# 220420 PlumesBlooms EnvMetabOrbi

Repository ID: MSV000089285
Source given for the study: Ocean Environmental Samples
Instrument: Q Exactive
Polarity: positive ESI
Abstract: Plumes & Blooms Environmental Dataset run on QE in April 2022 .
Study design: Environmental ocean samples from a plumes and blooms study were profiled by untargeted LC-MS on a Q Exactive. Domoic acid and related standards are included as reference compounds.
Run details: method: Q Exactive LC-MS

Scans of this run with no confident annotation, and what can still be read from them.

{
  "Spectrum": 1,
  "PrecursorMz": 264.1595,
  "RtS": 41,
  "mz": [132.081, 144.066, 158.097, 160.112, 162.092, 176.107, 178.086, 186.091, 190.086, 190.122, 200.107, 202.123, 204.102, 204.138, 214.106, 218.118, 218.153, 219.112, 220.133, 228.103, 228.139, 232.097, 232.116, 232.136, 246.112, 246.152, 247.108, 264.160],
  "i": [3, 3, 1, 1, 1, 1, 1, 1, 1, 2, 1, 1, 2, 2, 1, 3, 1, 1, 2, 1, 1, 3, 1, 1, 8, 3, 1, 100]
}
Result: The ion is C15H22NO3+.
Assigned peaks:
  264.160 C15H22NO3+ precursor
  228.139 C15H18NO+ (loss of 2 H2O)
  220.133 C13H18NO2+ (loss of C2H4O)
  218.118 C13H16NO2+ (loss of C2H6O)
  204.138 C13H18NO+ (loss of C2H4O2)
  204.102 C12H14NO2+ (loss of C3H8O)
  202.123 C13H16NO+ (loss of C2H6O2)
  200.107 C13H14NO+ (loss of C2H8O2)
  190.122 C12H16NO+ (loss of C3H6O2)
  190.086 C11H12NO2+ (loss of C4H10O)
  186.091 C12H12NO+ (loss of C3H10O2)
  178.086 C10H12NO2+ (loss of C5H10O)
  176.107 C11H14NO+ (loss of C4H8O2)
  162.092 C10H12NO+
  160.112 C11H14N+
  158.097 C11H12N+
  144.066 C6H10NO3+
  132.081 C9H10N+

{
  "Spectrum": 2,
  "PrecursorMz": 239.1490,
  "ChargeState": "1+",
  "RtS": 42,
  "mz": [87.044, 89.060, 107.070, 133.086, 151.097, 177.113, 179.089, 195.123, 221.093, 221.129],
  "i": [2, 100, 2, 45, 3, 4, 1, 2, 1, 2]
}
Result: Likely pentaethylene glycol, OCCOCCOCCOCCOCCO (C10H22O6, [M+H]+). Likely class: Organooxygen compounds.
Assigned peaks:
  133.086 C6H13O3+ from *CCOCCOCCO
  89.060 C4H9O2+ from *CCOCCO
Possible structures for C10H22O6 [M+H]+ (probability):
  pentaethylene glycol, OCCOCCOCCOCCOCCO: 0.90
  other: 0.10

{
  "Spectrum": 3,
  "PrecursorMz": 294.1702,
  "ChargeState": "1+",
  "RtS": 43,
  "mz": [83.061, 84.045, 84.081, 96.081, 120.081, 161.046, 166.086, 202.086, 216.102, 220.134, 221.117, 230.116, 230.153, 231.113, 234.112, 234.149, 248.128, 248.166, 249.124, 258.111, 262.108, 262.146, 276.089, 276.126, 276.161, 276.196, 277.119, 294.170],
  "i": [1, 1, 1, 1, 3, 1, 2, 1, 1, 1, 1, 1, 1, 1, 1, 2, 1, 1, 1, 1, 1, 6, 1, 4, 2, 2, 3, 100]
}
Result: Tentative composition C16H24NO4+.

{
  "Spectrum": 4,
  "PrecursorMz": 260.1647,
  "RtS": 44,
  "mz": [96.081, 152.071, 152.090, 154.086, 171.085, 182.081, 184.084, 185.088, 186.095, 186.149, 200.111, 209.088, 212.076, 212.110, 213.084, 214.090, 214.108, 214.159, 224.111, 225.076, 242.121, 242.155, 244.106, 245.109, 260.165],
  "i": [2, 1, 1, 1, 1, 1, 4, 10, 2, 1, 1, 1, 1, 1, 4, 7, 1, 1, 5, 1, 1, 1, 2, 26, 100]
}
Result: Tentative composition C16H22NO2+. Another ion of the same compound would help confirm this.

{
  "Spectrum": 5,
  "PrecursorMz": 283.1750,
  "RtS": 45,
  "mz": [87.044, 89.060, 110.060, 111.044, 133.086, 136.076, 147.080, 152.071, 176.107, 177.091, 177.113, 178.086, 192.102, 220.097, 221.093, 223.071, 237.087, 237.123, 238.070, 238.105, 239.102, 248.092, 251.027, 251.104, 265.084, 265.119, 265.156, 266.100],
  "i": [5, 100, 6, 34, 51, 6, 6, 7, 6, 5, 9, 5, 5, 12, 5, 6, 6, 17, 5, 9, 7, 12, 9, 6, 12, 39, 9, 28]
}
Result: Fragments with one fitting formula: 152.071 C8H10NO2+, 136.076 C8H10NO+, 133.086 C6H13O3+, 110.060 C6H8NO+, 89.060 C4H9O2+.

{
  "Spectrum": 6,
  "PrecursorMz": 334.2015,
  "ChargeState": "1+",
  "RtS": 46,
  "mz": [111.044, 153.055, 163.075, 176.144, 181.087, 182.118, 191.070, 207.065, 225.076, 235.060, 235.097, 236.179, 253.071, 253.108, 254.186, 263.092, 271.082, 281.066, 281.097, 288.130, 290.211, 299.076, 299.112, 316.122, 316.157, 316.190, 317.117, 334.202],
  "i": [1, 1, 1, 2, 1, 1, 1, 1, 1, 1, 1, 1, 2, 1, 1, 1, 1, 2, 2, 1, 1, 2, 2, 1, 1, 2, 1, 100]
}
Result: Tentative composition C19H28NO4+.

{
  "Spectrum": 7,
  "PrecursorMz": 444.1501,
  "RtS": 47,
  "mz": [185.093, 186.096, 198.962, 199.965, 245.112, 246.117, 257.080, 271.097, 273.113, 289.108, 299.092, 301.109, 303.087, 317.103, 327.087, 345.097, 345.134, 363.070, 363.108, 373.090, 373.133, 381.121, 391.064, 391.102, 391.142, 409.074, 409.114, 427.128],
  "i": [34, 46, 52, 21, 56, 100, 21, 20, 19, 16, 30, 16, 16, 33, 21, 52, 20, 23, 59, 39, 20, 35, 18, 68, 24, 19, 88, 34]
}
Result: Tentative composition C19H26NO11+. This spectrum alone may not be enough to confirm it.
Assigned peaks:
  409.114 C19H21O10+ (loss of H2O + NH3)
  391.102 C19H19O9+ (loss of 2 H2O + NH3)
  363.108 C18H19O8+ (loss of CH7NO3)
  363.070 C17H15O9+ (loss of C2H11NO2)
  345.097 C18H17O7+ (loss of CH9NO4)
  327.087 C18H15O6+
  317.103 C17H17O6+
  303.087 C16H15O6+
  299.092 C17H15O5+
  289.108 C16H17O5+
  273.113 C16H17O4+
  271.097 C16H15O4+

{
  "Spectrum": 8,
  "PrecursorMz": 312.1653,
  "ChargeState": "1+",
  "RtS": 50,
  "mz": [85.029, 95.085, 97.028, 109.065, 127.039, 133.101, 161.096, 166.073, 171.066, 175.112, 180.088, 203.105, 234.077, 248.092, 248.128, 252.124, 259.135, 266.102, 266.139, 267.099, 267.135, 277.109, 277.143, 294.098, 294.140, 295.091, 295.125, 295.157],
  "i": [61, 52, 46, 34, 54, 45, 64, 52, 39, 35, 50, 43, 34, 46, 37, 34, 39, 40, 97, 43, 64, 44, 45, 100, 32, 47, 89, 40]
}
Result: Tentative composition C12H26NO8+. Another ion of the same compound would help confirm this.

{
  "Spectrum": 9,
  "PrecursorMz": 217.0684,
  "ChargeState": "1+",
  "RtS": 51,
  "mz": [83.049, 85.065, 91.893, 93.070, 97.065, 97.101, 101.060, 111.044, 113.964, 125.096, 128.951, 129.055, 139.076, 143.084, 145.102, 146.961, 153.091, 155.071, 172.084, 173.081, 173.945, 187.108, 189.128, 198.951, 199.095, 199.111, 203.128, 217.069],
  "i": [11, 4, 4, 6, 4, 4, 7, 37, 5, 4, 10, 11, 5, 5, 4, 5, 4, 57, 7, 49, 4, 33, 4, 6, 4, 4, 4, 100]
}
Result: Ion C7H14NaO6+, likely [M+Na]+ of C7H14O6; structure open.

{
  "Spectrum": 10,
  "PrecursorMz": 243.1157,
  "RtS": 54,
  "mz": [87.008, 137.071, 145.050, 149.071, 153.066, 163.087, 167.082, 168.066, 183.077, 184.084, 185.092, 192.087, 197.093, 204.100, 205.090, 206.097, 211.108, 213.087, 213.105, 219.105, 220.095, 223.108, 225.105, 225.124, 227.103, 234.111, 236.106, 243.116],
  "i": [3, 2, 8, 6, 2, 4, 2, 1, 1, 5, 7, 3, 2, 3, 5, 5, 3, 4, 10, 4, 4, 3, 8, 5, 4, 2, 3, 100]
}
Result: Mass differences fit H2O to 225.105, CH2O to 213.105. Fragments with one fitting formula: 167.082 C8H11N2O2+, 153.066 C7H9N2O2+, 137.071 C7H9N2O+.

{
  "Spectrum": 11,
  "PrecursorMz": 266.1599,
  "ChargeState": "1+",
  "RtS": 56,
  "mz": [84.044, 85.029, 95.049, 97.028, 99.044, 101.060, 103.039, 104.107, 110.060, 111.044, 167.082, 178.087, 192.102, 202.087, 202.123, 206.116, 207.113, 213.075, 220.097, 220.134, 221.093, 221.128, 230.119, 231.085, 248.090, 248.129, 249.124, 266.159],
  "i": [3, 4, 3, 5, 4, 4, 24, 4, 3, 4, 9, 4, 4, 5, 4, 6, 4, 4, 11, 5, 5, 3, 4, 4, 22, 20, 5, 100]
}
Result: Tentative composition C11H24NO6+. A better scan would help confirm this.

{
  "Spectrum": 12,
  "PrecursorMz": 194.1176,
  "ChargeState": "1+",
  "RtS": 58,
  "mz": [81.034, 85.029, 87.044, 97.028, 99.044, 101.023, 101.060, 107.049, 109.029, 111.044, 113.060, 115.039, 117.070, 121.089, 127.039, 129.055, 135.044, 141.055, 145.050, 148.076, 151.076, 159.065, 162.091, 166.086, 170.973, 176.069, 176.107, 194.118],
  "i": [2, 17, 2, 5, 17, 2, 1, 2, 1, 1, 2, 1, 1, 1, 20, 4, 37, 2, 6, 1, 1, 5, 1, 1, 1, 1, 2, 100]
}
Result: Mass differences fit C3H9N to 135.044. Fragments with one fitting formula: 113.060 C6H9O2+, 107.049 C7H7O+, 99.044 C5H7O2+, 97.028 C5H5O2+, 85.029 C4H5O2+, 81.034 C5H5O+.

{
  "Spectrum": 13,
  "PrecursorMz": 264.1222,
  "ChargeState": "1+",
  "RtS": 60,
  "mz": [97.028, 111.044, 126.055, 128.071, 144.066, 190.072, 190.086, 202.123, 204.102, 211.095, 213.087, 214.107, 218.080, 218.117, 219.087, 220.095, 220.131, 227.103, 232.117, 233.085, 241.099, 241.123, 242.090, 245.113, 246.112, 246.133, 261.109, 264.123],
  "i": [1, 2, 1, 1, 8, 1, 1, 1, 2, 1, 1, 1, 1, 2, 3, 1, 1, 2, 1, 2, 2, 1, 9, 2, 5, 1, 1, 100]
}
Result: Tentative composition C14H18NO4+. A better scan would help confirm this.

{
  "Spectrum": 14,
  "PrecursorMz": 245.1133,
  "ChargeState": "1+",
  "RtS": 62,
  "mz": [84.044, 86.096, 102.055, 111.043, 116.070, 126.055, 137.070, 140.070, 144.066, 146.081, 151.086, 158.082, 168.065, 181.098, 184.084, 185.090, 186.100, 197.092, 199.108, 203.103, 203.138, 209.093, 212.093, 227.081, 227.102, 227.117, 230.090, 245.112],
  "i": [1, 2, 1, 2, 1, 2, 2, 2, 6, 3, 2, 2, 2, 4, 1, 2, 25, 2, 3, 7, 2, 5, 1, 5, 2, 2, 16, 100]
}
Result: Tentatively Palythine, COC1=C(N)CC(O)(CO)CC1=NCC(=O)O (C10H16N2O5, [M+H]+).
Assigned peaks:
  245.112 C10H17N2O5+ precursor
  230.090 C9H14N2O5+•
  227.102 C10H15N2O4+ (loss of H2O)
  209.093 C10H13N2O3+ (loss of 2 H2O)
  203.103 C8H15N2O4+ (loss of C2H2O)
  199.108 C9H15N2O3+ (loss of CH2O2)
  197.092 C9H13N2O3+ (loss of CH4O2)
  181.098 C9H13N2O2+ (loss of CH2O2 + H2O)
  168.065 C8H10NO3+ (loss of C2H7NO2)
  158.082 C7H12NO3+ (loss of C3H5NO2)
  151.086 C8H11N2O+ (loss of C2H6O4)
  146.081 C6H12NO3+ (loss of C4H5NO2)
  144.066 C6H10NO3+
  140.070 C7H10NO2+
  137.070 C7H9N2O+
  126.055 C6H8NO2+
  116.070 C5H10NO2+
  111.043 C6H7O2+
  102.055 C4H8NO2+
  86.096 C5H12N+
  84.044 C4H6NO+
Possible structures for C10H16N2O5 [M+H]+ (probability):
  Palythine, COC1=C(N)CC(O)(CO)CC1=NCC(=O)O: 0.50
  other: 0.50

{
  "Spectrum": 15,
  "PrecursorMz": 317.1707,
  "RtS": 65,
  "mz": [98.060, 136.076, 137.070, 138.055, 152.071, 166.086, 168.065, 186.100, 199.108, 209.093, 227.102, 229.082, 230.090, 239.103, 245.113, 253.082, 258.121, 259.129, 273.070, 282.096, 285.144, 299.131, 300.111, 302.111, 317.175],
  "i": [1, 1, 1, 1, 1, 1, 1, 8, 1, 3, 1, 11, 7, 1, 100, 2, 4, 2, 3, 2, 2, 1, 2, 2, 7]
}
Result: Ion C14H25N2O6+, likely [M+H]+ of C14H24N2O6; structure open. Likely class: Carboxylic acids and derivatives.
Assigned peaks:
  245.113 C10H17N2O5+ (loss of C4H8O)
  229.082 C9H13N2O5+ (loss of C5H12O)

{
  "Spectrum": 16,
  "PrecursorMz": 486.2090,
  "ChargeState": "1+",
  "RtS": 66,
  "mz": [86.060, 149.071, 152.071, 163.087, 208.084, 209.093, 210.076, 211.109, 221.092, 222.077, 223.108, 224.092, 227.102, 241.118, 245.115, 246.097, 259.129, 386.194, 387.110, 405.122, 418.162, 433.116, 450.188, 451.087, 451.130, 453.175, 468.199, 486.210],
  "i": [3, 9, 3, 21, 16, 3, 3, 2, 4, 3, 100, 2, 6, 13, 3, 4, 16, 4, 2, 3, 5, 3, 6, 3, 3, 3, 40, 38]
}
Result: Tentative composition C21H32N3O10+.
Assigned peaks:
  486.210 C21H32N3O10+ precursor
  468.199 C21H30N3O9+ (loss of H2O)
  450.188 C21H28N3O8+ (loss of 2 H2O)
  418.162 C20H24N3O7+ (loss of CH8O3)
  259.129 C11H19N2O5+
  246.097 C10H16NO6+
  241.118 C11H17N2O4+
  227.102 C10H15N2O4+
  223.108 C11H15N2O3+
  221.092 C11H13N2O3+
  208.084 C10H12N2O3+•
  163.087 C9H11N2O+
  149.071 C8H9N2O+

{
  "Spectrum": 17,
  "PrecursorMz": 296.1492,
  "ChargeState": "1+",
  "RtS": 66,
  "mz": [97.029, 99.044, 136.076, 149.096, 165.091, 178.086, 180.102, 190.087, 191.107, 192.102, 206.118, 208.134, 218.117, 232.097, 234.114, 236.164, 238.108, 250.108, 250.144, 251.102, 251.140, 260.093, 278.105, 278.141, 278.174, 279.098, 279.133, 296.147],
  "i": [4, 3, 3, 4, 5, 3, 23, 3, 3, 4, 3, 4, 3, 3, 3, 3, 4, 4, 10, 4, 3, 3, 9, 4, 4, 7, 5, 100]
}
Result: Mass differences fit CH2O2 to 250.144, C2H6O to 250.108. Fragments with one fitting formula: 149.096 C10H13O+, 136.076 C8H10NO+, 99.044 C5H7O2+, 97.029 C5H5O2+.

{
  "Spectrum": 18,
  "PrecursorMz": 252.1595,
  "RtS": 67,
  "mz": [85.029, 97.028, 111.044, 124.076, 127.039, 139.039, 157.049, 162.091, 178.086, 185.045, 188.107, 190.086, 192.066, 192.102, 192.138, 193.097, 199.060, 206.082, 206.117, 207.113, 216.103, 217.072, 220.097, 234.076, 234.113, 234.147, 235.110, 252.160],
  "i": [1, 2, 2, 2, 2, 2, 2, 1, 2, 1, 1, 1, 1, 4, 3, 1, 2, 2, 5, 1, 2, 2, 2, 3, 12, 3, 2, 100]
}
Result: Tentative composition C14H22NO3+.

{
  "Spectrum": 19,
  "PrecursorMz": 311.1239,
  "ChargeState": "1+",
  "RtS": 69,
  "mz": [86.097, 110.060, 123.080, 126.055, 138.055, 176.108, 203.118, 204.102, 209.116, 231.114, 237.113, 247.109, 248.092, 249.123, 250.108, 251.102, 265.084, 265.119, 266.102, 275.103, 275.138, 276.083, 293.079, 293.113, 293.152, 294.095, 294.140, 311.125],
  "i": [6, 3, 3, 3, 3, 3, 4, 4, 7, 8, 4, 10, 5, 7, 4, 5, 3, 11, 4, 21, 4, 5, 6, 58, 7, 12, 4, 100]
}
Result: Ion C14H19N2O6+, likely [M+H]+ of C14H18N2O6; structure open.
Assigned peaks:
  311.125 C14H19N2O6+ precursor
  293.113 C14H17N2O5+ (loss of H2O)
  275.103 C14H15N2O4+ (loss of 2 H2O)
  266.102 C13H16NO5+ (loss of CH3NO)
  265.119 C13H17N2O4+ (loss of CH2O2)
  251.102 C12H15N2O4+ (loss of C2H4O2)
  250.108 C13H16NO4+ (loss of CH3NO2)
  249.123 C13H17N2O3+ (loss of CH2O3)
  248.092 C13H14NO4+ (loss of CH5NO2)
  209.116 C12H17O3+
  204.102 C12H14NO2+
  203.118 C12H15N2O+
  176.108 C11H14NO+
  138.055 C7H8NO2+
  126.055 C6H8NO2+
  123.080 C8H11O+
  110.060 C6H8NO+
  86.097 C5H12N+
